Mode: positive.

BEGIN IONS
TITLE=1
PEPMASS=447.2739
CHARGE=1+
81.0705 727 C6H9+
91.0548 498 C7H7+
93.0704 999 C7H9+
94.0737 398
95.0497 921 C6H7O+
95.0861 772 C7H11+
99.0810 453 C6H11O+
105.0702 752 C8H9+
107.0860 987 C8H11+
109.0653 660 C7H9O+
109.1016 823 C8H13+
110.1049 356
119.0859 628 C9H11+
120.0891 388
121.0650 431 C8H9O+
121.1014 429 C9H13+
123.0807 717 C8H11O+
127.0392 797 C6H7O3+
133.1013 640 C10H13+
137.0961 409 C9H13O+
145.1012 544 C11H13+
146.1046 355
161.0962 572 C11H13O+
162.0994 390
173.1326 361 C13H17+
219.1380 340 C14H19O2+
220.1413 359
222.0760 367
END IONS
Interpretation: Tentative composition C26H39O6+. Confidence 0.86. Eluted at 13.0 min.

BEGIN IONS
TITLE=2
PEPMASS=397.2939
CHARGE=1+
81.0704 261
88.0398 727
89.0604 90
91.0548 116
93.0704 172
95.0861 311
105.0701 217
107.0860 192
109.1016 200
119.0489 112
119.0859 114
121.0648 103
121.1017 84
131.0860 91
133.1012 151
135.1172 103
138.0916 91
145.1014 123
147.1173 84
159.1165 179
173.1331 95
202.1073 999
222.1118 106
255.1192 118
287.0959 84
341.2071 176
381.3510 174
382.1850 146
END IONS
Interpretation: Tentative composition C23H41O5+. Much of the strong signal is not assigned to this ion. Eluted at 12.8 min.

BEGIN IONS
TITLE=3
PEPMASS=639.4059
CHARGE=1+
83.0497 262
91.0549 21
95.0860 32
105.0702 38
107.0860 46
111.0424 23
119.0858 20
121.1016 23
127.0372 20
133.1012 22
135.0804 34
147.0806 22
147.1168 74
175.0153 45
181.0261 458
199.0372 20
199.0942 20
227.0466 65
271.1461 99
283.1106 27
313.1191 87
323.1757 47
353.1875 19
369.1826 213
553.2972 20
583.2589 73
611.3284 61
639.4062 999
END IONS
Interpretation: Low-mass fragments fit 147.1168 C11H15+, 135.0804 C9H11O+, 121.1016 C9H13+, 107.0860 C8H11+, 105.0702 C8H9+, 95.0860 C7H11+, 83.0497 C5H7O+. No confident formula. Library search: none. Eluted at 12.9 min.

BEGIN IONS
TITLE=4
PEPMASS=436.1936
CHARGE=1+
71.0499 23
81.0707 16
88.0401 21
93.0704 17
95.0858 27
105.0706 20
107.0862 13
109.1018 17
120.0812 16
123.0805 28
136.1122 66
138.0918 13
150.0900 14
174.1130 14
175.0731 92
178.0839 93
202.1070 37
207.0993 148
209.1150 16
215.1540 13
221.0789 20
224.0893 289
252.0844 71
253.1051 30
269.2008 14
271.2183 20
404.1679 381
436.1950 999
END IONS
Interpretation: Losses from the precursor: CH4O to 404.1679. Low-mass fragments fit 136.1122 C9H14N+, 123.0805 C8H11O+, 105.0706 C8H9+, 95.0858 C7H11+, 88.0401 C3H6NO2+, 71.0499 C4H7O+. Formula candidates: C20H31NNaO8+ 0.10. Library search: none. Eluted at 13.2 min.

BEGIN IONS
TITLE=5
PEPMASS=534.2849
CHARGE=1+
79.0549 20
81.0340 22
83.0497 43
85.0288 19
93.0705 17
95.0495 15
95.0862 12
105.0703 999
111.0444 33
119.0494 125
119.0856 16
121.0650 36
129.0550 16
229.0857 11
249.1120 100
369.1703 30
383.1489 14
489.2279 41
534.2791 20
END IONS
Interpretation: Formula candidates: C32H40NO6+ 0.79; C24H44N3O8S+ 0.12. Under C32H40NO6+: assigned ions: 489.2279 C30H33O6+, 249.1120 C14H17O4+, 119.0494 C8H7O+, 105.0703 C8H9+, 83.0497 C5H7O+. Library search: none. Eluted at 13.1 min.

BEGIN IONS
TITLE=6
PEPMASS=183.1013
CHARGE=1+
71.0498 47 C4H7O+
72.9377 67
81.0705 169 C6H9+
83.0497 45 C5H7O+
85.0654 62 C5H9O+
89.0602 134 C4H9O2+
91.0547 219 C7H7+
93.0704 451 C7H9+
95.0497 458 C6H7O+
95.0861 219 C7H11+
103.0547 148 C8H7+
105.0450 76
107.0858 60 C8H11+
109.1016 115 C8H13+
111.0445 60 C6H7O2+
113.0602 54 C6H9O2+
113.9640 245
118.9676 471
121.0650 999 C8H9O+
123.0807 151 C8H11O+
123.1171 98
125.0963 51 C8H13O+
131.9744 196
141.9833 131
155.0853 77
159.9691 43
168.0933 96
183.1015 209 C10H15O3+ (precursor)
END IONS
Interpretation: [M+H]+ of C10H14O3; best candidate, uncertain: 2-(2-phenoxyethoxy)ethanol, OCCOCCOc1ccccc1. Confidence 0.65. Eluted at 13.0 min.
Chance of each structure for C10H14O3 [M+H]+: 2-(2-phenoxyethoxy)ethanol, OCCOCCOc1ccccc1: 0.65; not listed: 0.35

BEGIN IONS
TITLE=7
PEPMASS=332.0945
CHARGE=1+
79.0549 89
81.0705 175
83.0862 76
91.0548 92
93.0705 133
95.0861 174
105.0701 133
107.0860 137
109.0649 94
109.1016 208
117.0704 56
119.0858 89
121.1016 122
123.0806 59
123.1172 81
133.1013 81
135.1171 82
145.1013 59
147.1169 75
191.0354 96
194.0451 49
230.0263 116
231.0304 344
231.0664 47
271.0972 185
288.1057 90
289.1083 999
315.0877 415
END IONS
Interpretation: Low-mass fragments fit 147.1169 C11H15+, 145.1013 C11H13+, 135.1171 C10H15+, 133.1013 C10H13+, 123.1172 C9H15+, 123.0806 C8H11O+, 121.1016 C9H13+, 119.0858 C9H11+, 117.0704 C9H9+, 109.1016 C8H13+, 109.0649 C7H9O+, 107.0860 C8H11+, 105.0701 C8H9+, 95.0861 C7H11+, 93.0705 C7H9+, 91.0548 C7H7+, 83.0862 C6H11+, 81.0705 C6H9+, 79.0549 C6H7+. No confident formula. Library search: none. Eluted at 13.1 min.

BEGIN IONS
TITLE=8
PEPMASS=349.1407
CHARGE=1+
79.0550 24 C6H7+
81.0704 78 C6H9+
83.0862 35 C6H11+
91.0548 39 C7H7+
93.0705 105 C7H9+
95.0860 95 C7H11+
105.0701 43 C8H9+
107.0860 56 C8H11+
109.1015 87 C8H13+
111.0808 21 C7H11O+
119.0494 176 C8H7O+
119.0858 42 C9H11+
121.1011 46 C9H13+
123.0809 22 C8H11O+
123.1168 37 C9H15+
133.1012 34 C10H13+
135.0805 29 C9H11O+
135.1173 23 C10H15+
137.0598 203 C8H9O2+
137.0961 21 C9H13O+
147.0442 38 C9H7O2+
147.1171 28 C11H15+
148.0475 51
167.0680 67
191.1067 284 C12H15O2+
279.1568 23
331.2652 23
349.1412 999 C17H21N2O6+ (precursor)
END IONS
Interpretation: Tentative composition C17H21N2O6+. This spectrum alone may not be enough to confirm it. Confidence 0.52. Eluted at 13.1 min.

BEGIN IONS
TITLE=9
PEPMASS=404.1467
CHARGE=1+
81.0702 25 C6H9+
88.0395 20 C3H6NO2+
91.9193 23
95.0855 40 C7H11+
105.0696 42 C8H9+
107.0490 21 C7H7O+
107.0851 20 C8H11+
133.0648 62 C9H9O+
156.1015 18 C8H14NO2+
174.1115 39
175.0722 22
175.1107 35 C10H16NaO+
192.0264 77 C7H7NNaO4+
202.1076 80 C9H16NO4+
203.1052 39 C11H16NaO2+
224.0896 81 C9H15NNaO4+
240.0632 104 C12H11NNaO3+
248.0882 28
256.0943 152 C13H15NNaO3+
270.1102 172 C14H17NNaO3+
310.0884 28
324.1573 61
326.0626 22
342.1685 97
354.1298 30
358.1596 34
386.1514 48
404.1454 999 C22H23NNaO5+ (precursor)
END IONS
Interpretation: Tentative composition C22H23NNaO5+. Confidence 0.58. Eluted at 13.4 min.

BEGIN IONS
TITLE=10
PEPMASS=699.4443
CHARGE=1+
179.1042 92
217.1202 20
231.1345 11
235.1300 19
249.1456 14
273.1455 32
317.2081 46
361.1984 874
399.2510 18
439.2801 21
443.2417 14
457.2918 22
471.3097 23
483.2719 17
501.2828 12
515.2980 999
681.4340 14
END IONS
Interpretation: No confident formula. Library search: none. Eluted at 13.4 min.

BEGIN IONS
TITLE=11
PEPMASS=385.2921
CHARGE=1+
74.0608 40
79.0549 55 C6H7+
81.0705 94 C6H9+
92.0712 70
93.0703 94 C7H9+
95.0496 28
95.0862 86 C7H11+
105.0703 999 C8H9+
107.0860 108 C8H11+
109.0651 27
109.1014 40
119.0861 41 C9H11+
121.0650 45 C8H9O+
121.1013 66 C9H13+
123.0808 55 C8H11O+
123.1170 26
133.1010 55 C10H13+
135.1170 75 C10H15+
149.0961 38
163.1478 32
167.0703 42
175.0158 39
224.0894 27
248.0895 58
310.0886 74
326.1734 65
331.1295 39
369.3190 64
END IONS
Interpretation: Tentatively 3,6,9,12-Tetraoxatetracosan-1-ol, CCCCCCCCCCCCOCCOCCOCCOCCO or a related isomer (C20H42O5, [M+Na]+). Another ion of the same compound would help confirm this. Confidence 0.64. Eluted at 13.5 min.

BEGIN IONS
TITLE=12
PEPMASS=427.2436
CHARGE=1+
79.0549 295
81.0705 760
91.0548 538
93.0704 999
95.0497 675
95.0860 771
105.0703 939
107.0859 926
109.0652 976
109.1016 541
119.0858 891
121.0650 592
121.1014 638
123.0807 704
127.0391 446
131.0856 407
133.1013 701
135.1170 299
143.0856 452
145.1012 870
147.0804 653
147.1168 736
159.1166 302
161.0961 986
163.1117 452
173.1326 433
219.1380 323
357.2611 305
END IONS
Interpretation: Low-mass fragments fit 173.1326 C13H17+, 159.1166 C12H15+, 147.1168 C11H15+, 145.1012 C11H13+, 143.0856 C11H11+, 135.1170 C10H15+, 133.1013 C10H13+, 131.0856 C10H11+, 127.0391 C6H7O3+, 123.0807 C8H11O+, 121.1014 C9H13+, 121.0650 C8H9O+, 119.0858 C9H11+, 109.1016 C8H13+, 109.0652 C7H9O+, 107.0859 C8H11+, 105.0703 C8H9+, 95.0860 C7H11+, 95.0497 C6H7O+, 93.0704 C7H9+, 91.0548 C7H7+, 81.0705 C6H9+, 79.0549 C6H7+. Possible markers: 91.0548 (benzyl or tropylium). No confident formula. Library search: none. Eluted at 13.0 min.

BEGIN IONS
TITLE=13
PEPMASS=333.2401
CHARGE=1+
71.0862 12
79.0548 17
81.0705 40
83.0861 15
91.0547 44 C7H7+
93.0704 26
95.0861 57 C7H11+
105.0704 36
107.0859 30
109.0651 26
109.1016 48 C8H13+
119.0494 999 C8H7O+
119.0856 26
121.1015 38
123.0807 15
123.1172 22
131.0855 13
133.1012 14
135.1166 19
147.1171 11
149.1331 10
157.1015 11
159.0422 25
175.1119 640 C12H15O+
197.0938 33
292.2323 10
315.1336 15
333.2395 388 C19H34NaO3+ (precursor)
END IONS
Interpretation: [M+Na]+ of C19H34O3; best candidate, uncertain: S-Methoprene, COC(C)(C)CCCC(C)CC=CC(C)=CC(=O)OC(C)C. Confidence 0.60. Eluted at 12.7 min.
Chance of each structure for C19H34O3 [M+Na]+: S-Methoprene, COC(C)(C)CCCC(C)CC=CC(C)=CC(=O)OC(C)C: 0.60; not listed: 0.40

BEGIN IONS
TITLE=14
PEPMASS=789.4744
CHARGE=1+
81.0704 40
87.0448 103 C4H7O2+
89.0603 999
95.0863 40
101.0603 40
105.0704 41 C8H9+
107.0707 38
121.1016 37
133.0860 627
154.0505 35
177.1123 212
184.0743 81
200.8716 30
237.1102 163 C11H18NaO4+
238.1140 67
447.3476 40 C28H47O4+
524.9317 46
544.3311 37
591.3583 77
661.6935 38
740.4407 49
746.4899 201
772.4725 122 C42H69NaO11+•
END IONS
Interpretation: Ion C42H70NaO12+, likely [M+Na]+ of C42H70O12; structure open. Another ion of the same compound would help confirm this. Confidence 0.72. Eluted at 13.5 min.

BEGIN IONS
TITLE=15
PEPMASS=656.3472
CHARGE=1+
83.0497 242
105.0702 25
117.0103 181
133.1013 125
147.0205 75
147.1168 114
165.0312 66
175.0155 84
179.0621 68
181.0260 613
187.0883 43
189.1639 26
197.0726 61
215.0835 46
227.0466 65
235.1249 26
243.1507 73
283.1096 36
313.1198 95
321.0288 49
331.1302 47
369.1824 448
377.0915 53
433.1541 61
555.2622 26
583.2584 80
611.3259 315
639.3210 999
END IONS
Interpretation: Losses from the precursor: NH3 to 639.3210, CH3NO to 611.3259. Low-mass fragments fit 147.1168 C11H15+, 133.1013 C10H13+, 83.0497 C5H7O+. Formula candidates: C33H56NO8P2+ 0.32. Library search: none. Eluted at 13.2 min.

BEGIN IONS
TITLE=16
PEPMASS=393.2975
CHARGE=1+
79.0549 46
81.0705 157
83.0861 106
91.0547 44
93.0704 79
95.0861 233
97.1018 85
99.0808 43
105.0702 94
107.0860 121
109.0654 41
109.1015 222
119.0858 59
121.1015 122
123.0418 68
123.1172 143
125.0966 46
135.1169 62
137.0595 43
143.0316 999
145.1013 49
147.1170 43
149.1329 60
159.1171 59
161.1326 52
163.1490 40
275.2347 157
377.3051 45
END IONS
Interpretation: Low-mass fragments fit 161.1326 C12H17+, 159.1171 C12H15+, 149.1329 C11H17+, 135.1169 C10H15+, 123.1172 C9H15+, 121.1015 C9H13+, 119.0858 C9H11+, 109.1015 C8H13+, 107.0860 C8H11+, 105.0702 C8H9+, 97.1018 C7H13+, 95.0861 C7H11+, 93.0704 C7H9+, 83.0861 C6H11+, 81.0705 C6H9+. Formula candidates: C22H42NaO4+ 0.14. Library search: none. Eluted at 13.1 min.

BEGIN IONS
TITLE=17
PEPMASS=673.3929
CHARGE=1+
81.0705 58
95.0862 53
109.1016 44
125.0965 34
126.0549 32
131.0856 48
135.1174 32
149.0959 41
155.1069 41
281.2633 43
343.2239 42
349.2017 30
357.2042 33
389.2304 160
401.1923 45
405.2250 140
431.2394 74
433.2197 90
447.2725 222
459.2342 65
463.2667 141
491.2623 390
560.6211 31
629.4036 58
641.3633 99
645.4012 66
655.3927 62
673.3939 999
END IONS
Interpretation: Losses from the precursor: CO to 645.4012, CO2 to 629.4036. Low-mass fragments fit 155.1069 C9H15O2+, 135.1174 C10H15+, 131.0856 C10H11+, 126.0549 C6H8NO2+, 125.0965 C8H13O+, 109.1016 C8H13+, 95.0862 C7H11+, 81.0705 C6H9+. No confident formula. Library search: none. Eluted at 13.5 min.

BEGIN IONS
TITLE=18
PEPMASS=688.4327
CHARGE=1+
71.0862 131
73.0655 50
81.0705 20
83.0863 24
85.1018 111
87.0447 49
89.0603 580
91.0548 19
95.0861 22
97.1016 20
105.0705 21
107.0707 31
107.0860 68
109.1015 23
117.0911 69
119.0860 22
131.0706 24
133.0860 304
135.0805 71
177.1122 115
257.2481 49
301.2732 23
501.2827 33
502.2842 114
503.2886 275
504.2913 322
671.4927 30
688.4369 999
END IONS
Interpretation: Low-mass fragments fit 135.0805 C9H11O+, 133.0860 C6H13O3+, 117.0911 C6H13O2+, 107.0860 C8H11+, 107.0707 C4H11O3+, 89.0603 C4H9O2+, 87.0447 C4H7O2+, 85.1018 C6H13+, 73.0655 C4H9O+, 71.0862 C5H11+. Possible markers: 133.0860 (polyethylene glycol unit), 89.0603 (polyethylene glycol unit). No confident formula. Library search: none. Eluted at 13.2 min.

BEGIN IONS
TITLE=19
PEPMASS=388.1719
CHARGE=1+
79.0548 28 C6H7+
81.0705 54 C6H9+
93.0704 46 C7H9+
94.0738 20
95.0861 40 C7H11+
105.0703 369 C8H9+
106.0736 167
107.0858 48 C8H11+
108.0894 20
109.1014 21 C8H13+
121.0652 18 C8H9O+
121.1014 35 C9H13+
123.0807 33 C8H11O+
133.1013 22 C10H13+
135.1171 26 C10H15+
136.1202 18
150.0892 41 C7H13NNaO+
167.0701 20 C9H11O3+
175.0154 24
178.0836 21 C8H13NNaO2+
205.0835 70 C10H14NaO3+
248.0896 43 C11H15NNaO4+
310.0901 71
326.1729 61 C18H25NNaO3+
332.1337 23
347.2183 45
347.2573 27
388.1728 999 C19H27NNaO6+ (precursor)
END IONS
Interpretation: Tentative composition C19H27NNaO6+. This scan alone may not settle the call. Confidence 0.64. Eluted at 12.7 min.
Chance of each structure for C19H27NO6 [M+Na]+: Harzianic acid, CCCC=CC=CC(O)=C1C(=O)C(CC(O)(C(=O)O)C(C)C)N(C)C1=O: 0.24; not listed: 0.76

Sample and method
Study organism: Streptomyces
Mass spectrometer: Q Exactive
Study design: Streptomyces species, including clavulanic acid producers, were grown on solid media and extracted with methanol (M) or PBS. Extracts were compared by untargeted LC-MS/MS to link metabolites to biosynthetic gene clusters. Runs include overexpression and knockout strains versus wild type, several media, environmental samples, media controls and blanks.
Sample metadata: extract: methanol
Dataset: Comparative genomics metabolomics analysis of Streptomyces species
